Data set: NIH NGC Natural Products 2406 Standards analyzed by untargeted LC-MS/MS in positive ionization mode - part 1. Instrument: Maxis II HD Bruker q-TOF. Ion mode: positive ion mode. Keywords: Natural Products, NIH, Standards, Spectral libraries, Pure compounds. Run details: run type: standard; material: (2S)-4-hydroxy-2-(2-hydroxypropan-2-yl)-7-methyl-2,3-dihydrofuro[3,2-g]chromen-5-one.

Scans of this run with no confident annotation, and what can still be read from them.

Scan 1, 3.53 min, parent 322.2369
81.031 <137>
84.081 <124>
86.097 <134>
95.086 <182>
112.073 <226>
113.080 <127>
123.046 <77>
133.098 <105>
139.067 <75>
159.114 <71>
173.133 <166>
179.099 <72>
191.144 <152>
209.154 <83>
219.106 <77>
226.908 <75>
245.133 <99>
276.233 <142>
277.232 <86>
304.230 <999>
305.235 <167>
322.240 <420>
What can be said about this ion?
Best ion formula, uncertain: C19H32NO3+.
Annotated peaks: m/z 84.081 C5H10N+; m/z 86.097 C5H12N+; m/z 95.086 C7H11+; m/z 123.046 C7H7O2+ loss of C12H25NO; m/z 173.133 C13H17+ loss of C6H15NO3; m/z 191.144 C13H19O+ loss of C6H13NO2; m/z 209.154 C13H21O2+ loss of C6H11NO; m/z 276.233 C18H30NO+ loss of CH2O2; m/z 304.230 C19H30NO2+ loss of H2O; m/z 322.240 C19H32NO3+ precursor

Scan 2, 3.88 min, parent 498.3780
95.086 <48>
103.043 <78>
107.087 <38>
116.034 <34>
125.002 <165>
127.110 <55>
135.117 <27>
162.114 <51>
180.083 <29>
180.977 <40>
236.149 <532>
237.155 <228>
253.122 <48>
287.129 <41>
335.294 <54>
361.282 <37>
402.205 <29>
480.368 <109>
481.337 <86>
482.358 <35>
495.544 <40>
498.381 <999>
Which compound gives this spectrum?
Best ion formula, uncertain: C28H52NO6+.
Annotated peaks: m/z 95.086 C7H11+; m/z 107.087 C8H11+; m/z 116.034 C4H6NO3+; m/z 127.110 C8H15O+; m/z 135.117 C10H15+; m/z 162.114 C7H16NO3+; m/z 236.149 C10H22NO5+; m/z 253.122 C17H17O2+; m/z 335.294 C22H39O2+ loss of C6H13NO4; m/z 480.368 C28H50NO5+ loss of H2O; m/z 498.381 C28H52NO6+ precursor

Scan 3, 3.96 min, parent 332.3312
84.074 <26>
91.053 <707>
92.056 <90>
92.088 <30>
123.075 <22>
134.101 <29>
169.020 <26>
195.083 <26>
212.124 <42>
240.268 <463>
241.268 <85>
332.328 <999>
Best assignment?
[M]+ of C23H42N; probably Benzyl-dimethyl-tetradecylammonium, CCCCCCCCCCCCCC[N+](C)(C)Cc1ccccc1 or a near isomer. Likely class: Benzene and substituted derivatives. A better scan would help confirm this.
Annotated peaks: m/z 91.053 C7H7+; m/z 240.268 C16H34N+ loss of C7H8; m/z 332.328 C23H42N+ precursor
Structure candidates for C23H42N [M]+, most likely first: Benzyl-dimethyl-tetradecylammonium, CCCCCCCCCCCCCC[N+](C)(C)Cc1ccccc1 88%; other 12%

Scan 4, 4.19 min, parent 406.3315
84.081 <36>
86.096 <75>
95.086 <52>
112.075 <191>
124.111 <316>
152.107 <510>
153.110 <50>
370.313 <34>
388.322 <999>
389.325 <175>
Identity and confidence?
Probably FA 20:3;O2 amide of piperidine, C25H43NO3, as [M+H]+.
Annotated peaks: m/z 86.096 C5H12N+; m/z 95.086 C7H11+; m/z 112.075 C6H10NO+; m/z 124.111 C8H14N+; m/z 152.107 C9H14NO+; m/z 388.322 C25H42NO2+ loss of H2O

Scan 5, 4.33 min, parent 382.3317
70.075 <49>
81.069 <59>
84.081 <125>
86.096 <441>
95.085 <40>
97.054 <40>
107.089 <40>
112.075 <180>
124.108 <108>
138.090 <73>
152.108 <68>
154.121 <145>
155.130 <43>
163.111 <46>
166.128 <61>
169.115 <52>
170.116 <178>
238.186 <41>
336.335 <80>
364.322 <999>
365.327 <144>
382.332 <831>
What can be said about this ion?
C23H44NO3+; most likely C23H43NO3 as [M+H]+. No structure assigned.
Annotated peaks: m/z 81.069 C6H9+; m/z 84.081 C5H10N+; m/z 86.096 C5H12N+; m/z 95.085 C7H11+; m/z 112.075 C6H10NO+; m/z 138.090 C8H12NO+; m/z 152.108 C9H14NO+; m/z 154.121 C9H16NO+; m/z 163.111 C11H15O+; m/z 364.322 C23H42NO2+ loss of H2O; m/z 382.332 C23H44NO3+ precursor

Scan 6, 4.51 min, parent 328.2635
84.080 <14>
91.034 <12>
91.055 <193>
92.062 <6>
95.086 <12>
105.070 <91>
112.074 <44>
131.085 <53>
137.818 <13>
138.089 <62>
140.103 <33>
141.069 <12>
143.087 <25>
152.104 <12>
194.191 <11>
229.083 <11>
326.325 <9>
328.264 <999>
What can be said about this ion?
Best ion formula, uncertain: C22H34NO+.
Annotated peaks: m/z 84.080 C5H10N+; m/z 91.055 C7H7+; m/z 95.086 C7H11+; m/z 105.070 C8H9+; m/z 112.074 C6H10NO+; m/z 131.085 C10H11+ loss of C12H23NO; m/z 141.069 C11H9+ loss of C11H25NO; m/z 143.087 C11H11+ loss of C11H23NO; m/z 194.191 C13H24N+ loss of C9H10O; m/z 328.264 C22H34NO+ precursor
Structure candidates, most likely first: ciclonium, CC[N+](C)(CC)CCOC(C)(c1ccccc1)C1CC2C=CC1C2 as [M]+ 30%; 11-phenyl-1-piperidin-1-ylundec-2-en-1-one, O=C(C=CCCCCCCCCc1ccccc1)N1CCCCC1 as [M+H]+ 5%; other 65%

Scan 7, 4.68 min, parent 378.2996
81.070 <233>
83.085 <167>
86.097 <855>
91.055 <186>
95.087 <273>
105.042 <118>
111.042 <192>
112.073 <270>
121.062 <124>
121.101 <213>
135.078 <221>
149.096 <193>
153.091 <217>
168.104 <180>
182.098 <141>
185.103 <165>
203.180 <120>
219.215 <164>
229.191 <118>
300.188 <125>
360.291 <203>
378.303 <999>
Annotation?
Best ion formula, uncertain: C23H40NO3+.
Annotated peaks: m/z 81.070 C6H9+; m/z 83.085 C6H11+; m/z 86.097 C5H12N+; m/z 91.055 C7H7+; m/z 95.087 C7H11+; m/z 121.101 C9H13+; m/z 149.096 C10H13O+; m/z 153.091 C9H13O2+; m/z 168.104 C9H14NO2+; m/z 182.098 C13H12N+ loss of C10H28O3; m/z 203.180 C15H23+ loss of C8H17NO3; m/z 360.291 C23H38NO2+ loss of H2O; m/z 378.303 C23H40NO3+ precursor

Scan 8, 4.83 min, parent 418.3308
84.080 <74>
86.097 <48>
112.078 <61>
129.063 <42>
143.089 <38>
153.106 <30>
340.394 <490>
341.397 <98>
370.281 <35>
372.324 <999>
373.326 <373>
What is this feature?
Best ion formula, uncertain: C26H44NO3+.
Annotated peaks: m/z 84.080 C5H10N+; m/z 86.097 C5H12N+; m/z 112.078 C6H10NO+; m/z 372.324 C25H42NO+ loss of CH2O2

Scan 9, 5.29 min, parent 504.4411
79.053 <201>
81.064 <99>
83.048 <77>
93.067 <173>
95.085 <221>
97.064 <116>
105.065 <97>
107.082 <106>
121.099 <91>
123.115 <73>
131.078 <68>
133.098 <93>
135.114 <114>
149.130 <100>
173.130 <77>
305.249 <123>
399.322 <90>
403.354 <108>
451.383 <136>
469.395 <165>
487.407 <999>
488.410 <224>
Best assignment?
Best ion formula, uncertain: C32H58NO3+.

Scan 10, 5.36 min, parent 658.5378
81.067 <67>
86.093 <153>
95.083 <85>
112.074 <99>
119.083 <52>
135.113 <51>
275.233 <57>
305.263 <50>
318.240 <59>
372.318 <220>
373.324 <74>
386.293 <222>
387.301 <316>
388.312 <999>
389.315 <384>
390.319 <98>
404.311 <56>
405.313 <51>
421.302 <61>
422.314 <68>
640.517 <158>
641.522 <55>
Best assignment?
Best ion formula, uncertain: C41H72NO5+. Much of the strong signal is not assigned to this ion.
